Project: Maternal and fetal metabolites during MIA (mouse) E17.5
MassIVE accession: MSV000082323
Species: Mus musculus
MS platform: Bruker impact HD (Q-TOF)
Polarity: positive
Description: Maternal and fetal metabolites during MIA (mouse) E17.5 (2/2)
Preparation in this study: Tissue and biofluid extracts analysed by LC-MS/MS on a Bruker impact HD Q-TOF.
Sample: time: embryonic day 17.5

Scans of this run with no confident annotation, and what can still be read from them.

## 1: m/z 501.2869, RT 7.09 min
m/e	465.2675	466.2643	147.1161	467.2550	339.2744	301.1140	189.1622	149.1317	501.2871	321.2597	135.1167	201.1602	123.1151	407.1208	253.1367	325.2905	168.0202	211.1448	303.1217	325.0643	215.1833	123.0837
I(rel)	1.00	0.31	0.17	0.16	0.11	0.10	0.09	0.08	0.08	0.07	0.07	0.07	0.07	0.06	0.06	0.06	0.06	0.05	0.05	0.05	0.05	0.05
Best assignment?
Fragments with one fitting formula: 149.1317 C11H17+, 147.1161 C11H15+, 135.1167 C10H15+.

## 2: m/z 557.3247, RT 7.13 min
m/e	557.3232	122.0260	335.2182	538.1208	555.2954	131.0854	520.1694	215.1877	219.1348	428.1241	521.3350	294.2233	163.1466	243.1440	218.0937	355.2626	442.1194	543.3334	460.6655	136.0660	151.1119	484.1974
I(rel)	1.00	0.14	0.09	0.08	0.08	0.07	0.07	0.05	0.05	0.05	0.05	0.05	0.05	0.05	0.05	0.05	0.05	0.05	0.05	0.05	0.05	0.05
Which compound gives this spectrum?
Fragments with one fitting formula: 163.1466 C12H19+, 131.0854 C10H11+.

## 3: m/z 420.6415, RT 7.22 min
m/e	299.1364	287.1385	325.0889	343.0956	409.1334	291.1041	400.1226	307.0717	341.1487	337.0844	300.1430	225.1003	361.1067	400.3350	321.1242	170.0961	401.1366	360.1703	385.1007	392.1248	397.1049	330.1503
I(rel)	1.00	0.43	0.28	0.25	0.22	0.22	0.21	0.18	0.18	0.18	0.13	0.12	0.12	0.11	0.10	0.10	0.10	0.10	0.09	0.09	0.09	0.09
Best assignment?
Fragments with one fitting formula: 170.0961 C12H12N+.

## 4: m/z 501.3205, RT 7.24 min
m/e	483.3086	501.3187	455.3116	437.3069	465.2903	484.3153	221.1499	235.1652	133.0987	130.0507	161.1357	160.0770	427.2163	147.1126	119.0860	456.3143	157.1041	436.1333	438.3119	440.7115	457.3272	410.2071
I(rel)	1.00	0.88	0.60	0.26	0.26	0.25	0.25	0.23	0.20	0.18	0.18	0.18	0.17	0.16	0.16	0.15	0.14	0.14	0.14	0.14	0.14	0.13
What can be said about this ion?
The ion is C30H45O6+.

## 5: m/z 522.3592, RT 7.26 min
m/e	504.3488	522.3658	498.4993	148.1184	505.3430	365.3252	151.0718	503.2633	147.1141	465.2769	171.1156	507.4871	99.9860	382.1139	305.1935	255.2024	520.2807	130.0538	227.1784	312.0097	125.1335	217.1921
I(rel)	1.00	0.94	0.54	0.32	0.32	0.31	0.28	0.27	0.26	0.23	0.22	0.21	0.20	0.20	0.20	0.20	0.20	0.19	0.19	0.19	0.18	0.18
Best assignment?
Fragments with one fitting formula: 171.1156 C13H15+.

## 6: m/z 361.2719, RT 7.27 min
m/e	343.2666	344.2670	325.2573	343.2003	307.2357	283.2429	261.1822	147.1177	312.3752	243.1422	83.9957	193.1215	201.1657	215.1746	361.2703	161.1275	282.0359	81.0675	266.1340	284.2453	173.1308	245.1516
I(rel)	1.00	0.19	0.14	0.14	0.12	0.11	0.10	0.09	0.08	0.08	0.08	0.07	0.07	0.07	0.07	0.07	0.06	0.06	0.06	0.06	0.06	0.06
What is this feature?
Fragments with one fitting formula: 173.1308 C13H17+.

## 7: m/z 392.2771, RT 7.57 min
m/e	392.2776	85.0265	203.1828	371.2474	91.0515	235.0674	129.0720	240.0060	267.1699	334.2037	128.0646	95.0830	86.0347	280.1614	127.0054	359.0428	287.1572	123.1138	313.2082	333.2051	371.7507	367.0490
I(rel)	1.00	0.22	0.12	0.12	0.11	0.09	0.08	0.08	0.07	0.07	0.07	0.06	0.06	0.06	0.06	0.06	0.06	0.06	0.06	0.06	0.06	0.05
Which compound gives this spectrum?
Tentative composition C21H39NNaO4+. Another ion of the same compound would help confirm this.

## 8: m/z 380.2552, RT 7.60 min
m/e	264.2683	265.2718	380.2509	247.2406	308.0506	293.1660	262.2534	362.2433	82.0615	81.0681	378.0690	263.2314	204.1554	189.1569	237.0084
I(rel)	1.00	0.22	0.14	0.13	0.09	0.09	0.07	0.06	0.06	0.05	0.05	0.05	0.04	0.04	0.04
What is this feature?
The ion is C18H39NO5P+.
